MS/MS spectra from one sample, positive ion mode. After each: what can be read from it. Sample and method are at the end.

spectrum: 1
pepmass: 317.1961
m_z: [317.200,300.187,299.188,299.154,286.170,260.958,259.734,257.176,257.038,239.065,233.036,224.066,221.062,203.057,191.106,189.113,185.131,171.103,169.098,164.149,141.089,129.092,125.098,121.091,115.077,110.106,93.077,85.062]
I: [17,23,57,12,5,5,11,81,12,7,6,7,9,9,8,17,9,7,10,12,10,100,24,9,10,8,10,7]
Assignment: Neutral losses: C2H4O2 to 257.176. Candidate ion formulas, none certain: C16H29O6+, score 0.84. The first would be C16H28O6 as [M+H]+. Under C16H29O6+: fragment formulas: 299.188 C16H27O5+, 257.176 C14H25O4+, 189.113 C9H17O4+, 171.103 C9H15O3+, 129.092 C7H13O2+. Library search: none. Observed at 5.7 min.

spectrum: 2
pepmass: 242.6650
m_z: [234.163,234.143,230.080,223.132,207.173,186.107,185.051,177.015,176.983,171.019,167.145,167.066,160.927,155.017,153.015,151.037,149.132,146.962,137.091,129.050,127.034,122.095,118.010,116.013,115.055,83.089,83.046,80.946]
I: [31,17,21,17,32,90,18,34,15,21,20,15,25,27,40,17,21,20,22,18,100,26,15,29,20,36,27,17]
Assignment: Formula: undetermined. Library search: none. Observed at 6.4 min.

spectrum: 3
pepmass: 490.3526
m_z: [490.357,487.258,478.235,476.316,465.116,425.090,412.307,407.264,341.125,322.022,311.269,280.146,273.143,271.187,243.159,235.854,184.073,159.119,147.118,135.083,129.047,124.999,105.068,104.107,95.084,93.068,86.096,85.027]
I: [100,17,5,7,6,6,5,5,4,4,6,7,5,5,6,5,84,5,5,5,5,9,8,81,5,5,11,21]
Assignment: By mass alone: 104.107 C5H14NO+, 86.096 C5H12N+. Often a marker: 104.107 (choline); isomers are possible. Formula: undetermined. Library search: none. Observed at 6.9 min.

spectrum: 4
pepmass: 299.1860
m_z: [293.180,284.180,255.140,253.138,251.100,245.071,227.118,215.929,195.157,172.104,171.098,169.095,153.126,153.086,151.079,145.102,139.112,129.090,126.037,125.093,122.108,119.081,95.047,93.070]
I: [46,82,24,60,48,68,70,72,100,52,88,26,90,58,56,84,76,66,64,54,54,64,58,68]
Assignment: By mass alone: 139.112 C9H15O+, 119.081 C4H11N2O2+, 93.070 C7H9+. Formula: undetermined. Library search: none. Observed at 5.7 min.

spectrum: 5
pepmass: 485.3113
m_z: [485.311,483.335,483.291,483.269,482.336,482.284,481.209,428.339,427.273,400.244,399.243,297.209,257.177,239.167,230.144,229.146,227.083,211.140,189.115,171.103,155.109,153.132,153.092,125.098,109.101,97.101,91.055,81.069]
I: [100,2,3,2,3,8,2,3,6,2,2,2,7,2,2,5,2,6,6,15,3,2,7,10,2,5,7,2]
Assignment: Best ion formula, uncertain: C26H45O8+. Observed at 7.0 min.

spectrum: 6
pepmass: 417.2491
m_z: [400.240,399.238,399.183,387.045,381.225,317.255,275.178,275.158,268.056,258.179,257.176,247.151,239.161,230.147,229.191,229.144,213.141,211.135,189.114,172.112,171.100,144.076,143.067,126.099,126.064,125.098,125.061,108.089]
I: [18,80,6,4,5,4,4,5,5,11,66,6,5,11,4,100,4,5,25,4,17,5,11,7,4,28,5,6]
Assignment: Best ion formula, uncertain: C21H37O8+. (p = 0.80). Observed at 5.9 min.
Chance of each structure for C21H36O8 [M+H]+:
9-[2-(8-carboxyoctanoyloxy)propoxy]-9-oxononanoic acid, CC(COC(=O)CCCCCCCC(=O)O)OC(=O)CCCCCCCC(=O)O 5%
none of these 95%
Fragment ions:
211.135 C12H19O3+
229.144 C12H21O4+
257.176 C14H25O4+
399.238 C21H35O7+

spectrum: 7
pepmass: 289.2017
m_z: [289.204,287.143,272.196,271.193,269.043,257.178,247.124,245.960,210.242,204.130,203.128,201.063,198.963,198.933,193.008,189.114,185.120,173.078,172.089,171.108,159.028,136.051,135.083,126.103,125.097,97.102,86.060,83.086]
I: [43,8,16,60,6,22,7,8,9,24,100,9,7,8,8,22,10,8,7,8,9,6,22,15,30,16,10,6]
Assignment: By mass alone: 125.097 C8H13O+, 97.102 C7H13+, 86.060 C4H8NO+, 83.086 C6H11+. Formula: undetermined. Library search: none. Observed at 5.8 min.

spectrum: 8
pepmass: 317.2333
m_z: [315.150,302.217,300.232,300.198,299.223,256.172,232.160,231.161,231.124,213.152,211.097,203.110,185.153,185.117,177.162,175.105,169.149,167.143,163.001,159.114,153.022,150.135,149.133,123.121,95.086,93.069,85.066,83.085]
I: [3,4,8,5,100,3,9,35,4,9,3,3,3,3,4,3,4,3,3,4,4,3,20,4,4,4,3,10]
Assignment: Neutral losses: H2O to 299.223. Candidate ion formulas, none certain: C17H33O5+, score 0.83; C18H29N4O+, score 0.15. The first would be C17H32O5 as [M+H]+. Under C17H33O5+: peaks explained: 299.223 C17H31O4+, 231.161 C12H23O4+, 149.133 C11H17+, 93.069 C7H9+, 83.085 C6H11+. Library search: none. Observed at 6.1 min.

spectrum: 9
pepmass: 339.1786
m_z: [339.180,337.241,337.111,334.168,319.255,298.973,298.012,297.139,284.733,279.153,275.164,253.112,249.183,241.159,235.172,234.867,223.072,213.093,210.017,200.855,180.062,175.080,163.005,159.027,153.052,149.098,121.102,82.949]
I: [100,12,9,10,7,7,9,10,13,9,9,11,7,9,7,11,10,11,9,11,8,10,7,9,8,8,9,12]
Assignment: Neutral losses: CH2O2 + H2O to 275.164. By mass alone: 121.102 C9H13+. Formula: undetermined. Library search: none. Observed at 5.8 min.

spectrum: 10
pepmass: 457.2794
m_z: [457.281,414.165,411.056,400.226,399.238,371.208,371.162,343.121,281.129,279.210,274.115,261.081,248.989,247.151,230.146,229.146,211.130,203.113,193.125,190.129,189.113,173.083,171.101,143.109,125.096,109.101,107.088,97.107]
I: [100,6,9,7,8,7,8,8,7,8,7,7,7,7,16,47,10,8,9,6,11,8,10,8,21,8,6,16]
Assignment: The ion at 229.146 would be the monomer if this is a proton-bound dimer. By mass alone: 109.101 C8H13+. Formula: undetermined. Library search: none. Observed at 6.3 min.

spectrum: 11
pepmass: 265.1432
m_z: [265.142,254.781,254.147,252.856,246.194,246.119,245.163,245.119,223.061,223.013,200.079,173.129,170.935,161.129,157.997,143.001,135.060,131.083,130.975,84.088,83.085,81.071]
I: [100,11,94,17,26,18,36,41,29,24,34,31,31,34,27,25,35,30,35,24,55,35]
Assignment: By mass alone: 83.085 C6H11+, 81.071 C6H9+. Formula: undetermined. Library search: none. Observed at 5.7 min.

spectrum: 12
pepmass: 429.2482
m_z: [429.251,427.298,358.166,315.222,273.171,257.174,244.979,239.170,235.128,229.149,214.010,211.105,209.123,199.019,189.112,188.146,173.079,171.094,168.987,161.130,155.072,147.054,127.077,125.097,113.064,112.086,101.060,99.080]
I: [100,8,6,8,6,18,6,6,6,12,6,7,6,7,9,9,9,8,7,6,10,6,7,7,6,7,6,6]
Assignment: By mass alone: 125.097 C8H13O+. Formula: undetermined. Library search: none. Observed at 5.6 min.

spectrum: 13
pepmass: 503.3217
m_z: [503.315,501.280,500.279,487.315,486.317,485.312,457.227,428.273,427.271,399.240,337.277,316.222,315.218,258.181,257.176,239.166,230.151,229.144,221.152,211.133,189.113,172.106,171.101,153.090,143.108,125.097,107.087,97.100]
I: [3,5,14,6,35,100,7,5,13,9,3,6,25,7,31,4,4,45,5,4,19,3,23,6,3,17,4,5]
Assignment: Best ion formula, uncertain: C26H47O9+. (p = 0.69). Observed at 7.0 min.
Fragment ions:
125.097 C8H13O+
171.101 C9H15O3+
189.113 C9H17O4+
229.144 C12H21O4+
257.176 C14H25O4+
315.218 C17H31O5+
399.240 C21H35O7+
427.271 C23H39O7+
485.312 C26H45O8+

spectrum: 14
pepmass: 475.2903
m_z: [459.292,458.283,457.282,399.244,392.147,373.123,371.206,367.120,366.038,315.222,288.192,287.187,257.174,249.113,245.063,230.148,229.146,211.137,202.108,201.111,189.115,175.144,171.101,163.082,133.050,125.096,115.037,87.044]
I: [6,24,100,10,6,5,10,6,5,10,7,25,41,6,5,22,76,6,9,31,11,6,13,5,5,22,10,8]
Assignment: Neutral losses: H2O to 457.282. By mass alone: 87.044 C4H7O2+. Candidate ion formulas, none certain: C23H40N4NaO5+, score 0.19. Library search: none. Observed at 6.3 min.

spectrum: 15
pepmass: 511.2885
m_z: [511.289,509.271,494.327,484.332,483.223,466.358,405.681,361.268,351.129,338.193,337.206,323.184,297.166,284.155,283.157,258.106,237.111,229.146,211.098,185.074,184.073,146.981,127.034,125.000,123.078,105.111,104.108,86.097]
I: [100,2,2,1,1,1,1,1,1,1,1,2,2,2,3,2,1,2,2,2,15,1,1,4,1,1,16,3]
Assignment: By mass alone: 104.108 C5H14NO+, 86.097 C5H12N+. Often a marker: 104.108 (choline); isomers are possible. Formula: undetermined. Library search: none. Observed at 6.6 min.

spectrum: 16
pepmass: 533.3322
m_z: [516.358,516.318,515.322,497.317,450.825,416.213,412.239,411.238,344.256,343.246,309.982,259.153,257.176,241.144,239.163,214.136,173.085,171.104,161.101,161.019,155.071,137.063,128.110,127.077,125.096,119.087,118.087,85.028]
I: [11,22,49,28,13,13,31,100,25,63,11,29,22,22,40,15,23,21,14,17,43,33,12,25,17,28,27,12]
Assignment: Neutral losses: H2O to 515.322. By mass alone: 155.071 C8H11O3+, 127.077 C7H11O2+, 119.087 C9H11+, 118.087 C5H12NO2+, 85.028 C4H5O2+. Formula: undetermined. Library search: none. Observed at 6.2 min.

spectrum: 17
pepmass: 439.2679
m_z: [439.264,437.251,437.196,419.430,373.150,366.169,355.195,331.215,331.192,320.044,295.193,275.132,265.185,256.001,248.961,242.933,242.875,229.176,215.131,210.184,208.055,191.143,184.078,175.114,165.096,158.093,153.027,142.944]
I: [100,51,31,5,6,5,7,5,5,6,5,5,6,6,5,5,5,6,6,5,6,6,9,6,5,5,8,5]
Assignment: By mass alone: 158.093 C6H12N3O2+. Formula: undetermined. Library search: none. Observed at 6.7 min.

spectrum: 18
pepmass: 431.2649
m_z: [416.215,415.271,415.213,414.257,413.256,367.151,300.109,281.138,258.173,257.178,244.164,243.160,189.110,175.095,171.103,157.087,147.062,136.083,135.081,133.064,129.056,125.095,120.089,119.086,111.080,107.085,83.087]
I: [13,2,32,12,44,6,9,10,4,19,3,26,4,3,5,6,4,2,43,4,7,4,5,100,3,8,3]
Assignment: Neutral losses: H2O to 413.256. By mass alone: 157.087 C8H13O3+, 135.081 C9H11O+, 119.086 C9H11+, 107.085 C8H11+. Candidate ion formulas, none certain: C23H35N4O4+, score 0.10. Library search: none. Observed at 6.2 min.

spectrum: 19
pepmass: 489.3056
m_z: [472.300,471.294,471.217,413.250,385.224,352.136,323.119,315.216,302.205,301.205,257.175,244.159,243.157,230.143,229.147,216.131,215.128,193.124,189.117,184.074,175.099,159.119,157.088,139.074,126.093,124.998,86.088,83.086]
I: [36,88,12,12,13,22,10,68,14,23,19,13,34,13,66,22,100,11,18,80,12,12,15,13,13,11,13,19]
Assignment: Neutral losses: H2O to 471.294. By mass alone: 83.086 C6H11+. Formula: undetermined. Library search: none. Observed at 6.6 min.

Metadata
Source: Homo sapiens
Mass spectrometer: maXis 4G
Preparation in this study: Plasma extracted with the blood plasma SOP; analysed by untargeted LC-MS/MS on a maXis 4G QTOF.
Clinical group: liver cirrhosis
Material: blood plasma
Dataset: Nobel twin study blood plasma
